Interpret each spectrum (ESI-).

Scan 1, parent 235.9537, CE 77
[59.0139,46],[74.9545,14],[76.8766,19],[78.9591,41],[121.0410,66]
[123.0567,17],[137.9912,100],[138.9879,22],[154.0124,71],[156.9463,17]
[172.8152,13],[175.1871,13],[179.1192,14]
Not annotated. The spectrum may be mixed. Retention 7.6 min.

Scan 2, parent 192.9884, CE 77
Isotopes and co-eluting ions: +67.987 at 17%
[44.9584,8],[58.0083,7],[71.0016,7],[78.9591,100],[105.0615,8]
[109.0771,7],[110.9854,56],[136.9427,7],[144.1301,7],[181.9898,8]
C3H7NaO6P-; most likely C3H9O6P as [M+Na-2H]-. No structure assigned. Another ion of the same compound would help confirm this. Confidence 0.89. Retention 7.6 min.
Peak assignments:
  110.9854 = CH4O4P- loss of C2H3NaO2
  78.9591 = O3P-

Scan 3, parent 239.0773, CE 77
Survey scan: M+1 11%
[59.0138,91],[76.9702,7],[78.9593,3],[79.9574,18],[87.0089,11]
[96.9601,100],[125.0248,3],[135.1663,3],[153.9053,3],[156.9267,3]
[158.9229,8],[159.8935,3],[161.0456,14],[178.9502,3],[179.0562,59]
Composition C8H15O8-; not identified further. Confidence 0.97. Retention 7.6 min.
Peak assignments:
  179.0562 = C6H11O6- loss of C2H4O2
  161.0456 = C6H9O5- loss of C2H6O3
  87.0089 = C3H3O3-
  59.0138 = C2H3O2-

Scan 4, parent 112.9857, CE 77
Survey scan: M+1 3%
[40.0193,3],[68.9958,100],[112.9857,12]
[M-H]- of C2HF3O2, probably Trifluoroacetic acid, O=C(O)C(F)(F)F. Likely class: Carboxylic acids and derivatives. Confidence 0.82. Retention 7.6 min.
Possible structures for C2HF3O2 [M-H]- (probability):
  Trifluoroacetic acid, O=C(O)C(F)(F)F: 0.82
  not listed: 0.18
Peak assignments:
  112.9857 = C2F3O2- (precursor)
  68.9958 = CF3- loss of CO2

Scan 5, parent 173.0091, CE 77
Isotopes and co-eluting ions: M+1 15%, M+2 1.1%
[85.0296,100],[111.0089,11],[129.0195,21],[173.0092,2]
[M-H]- of C6H6O6, probably Aconitic acid, O=C(O)C=C(CC(=O)O)C(=O)O. Likely class: Carboxylic acids and derivatives. Confidence 0.88. Retention 7.6 min.
Possible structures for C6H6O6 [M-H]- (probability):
  Aconitic acid, O=C(O)C=C(CC(=O)O)C(=O)O: 0.88
  not listed: 0.12
Peak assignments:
  173.0092 = C6H5O6- (precursor)
  129.0195 = C5H5O4- loss of CO2
  111.0089 = C5H3O3- loss of CH2O3
  85.0296 = C4H5O2- loss of C2O4

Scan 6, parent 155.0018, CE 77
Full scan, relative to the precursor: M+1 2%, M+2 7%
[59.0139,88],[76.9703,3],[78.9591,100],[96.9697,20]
Reads as inorganic or metal-containing ion. Confidence 0.80. Retention 7.7 min.

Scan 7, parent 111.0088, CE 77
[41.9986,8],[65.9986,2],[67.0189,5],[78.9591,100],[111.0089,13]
C5H3O3-; most likely C5H4O3 as [M-H]-. No structure assigned. Some main peaks are unassigned, so the spectrum may be mixed. The spectrum may be mixed. Retention 7.7 min.

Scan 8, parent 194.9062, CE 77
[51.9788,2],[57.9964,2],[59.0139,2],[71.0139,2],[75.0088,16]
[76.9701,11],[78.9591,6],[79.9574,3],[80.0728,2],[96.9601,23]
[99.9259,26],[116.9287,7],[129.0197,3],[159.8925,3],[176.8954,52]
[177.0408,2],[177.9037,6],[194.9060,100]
Reads as inorganic or metal-containing ion. Confidence 0.80. Retention 7.7 min.

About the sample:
Organism: Mus musculus
MS platform: Thermo orbitrap exploris 240
Study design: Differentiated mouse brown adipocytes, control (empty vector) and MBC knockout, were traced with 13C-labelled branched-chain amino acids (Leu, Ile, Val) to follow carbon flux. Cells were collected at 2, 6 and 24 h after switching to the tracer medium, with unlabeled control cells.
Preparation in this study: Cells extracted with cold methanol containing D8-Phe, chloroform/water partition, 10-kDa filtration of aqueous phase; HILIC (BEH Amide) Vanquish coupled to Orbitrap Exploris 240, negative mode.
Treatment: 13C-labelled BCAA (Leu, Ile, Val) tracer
Time: 24 h
Material: differentiated brown adipocytes
Genotype: control (empty vector)
Project: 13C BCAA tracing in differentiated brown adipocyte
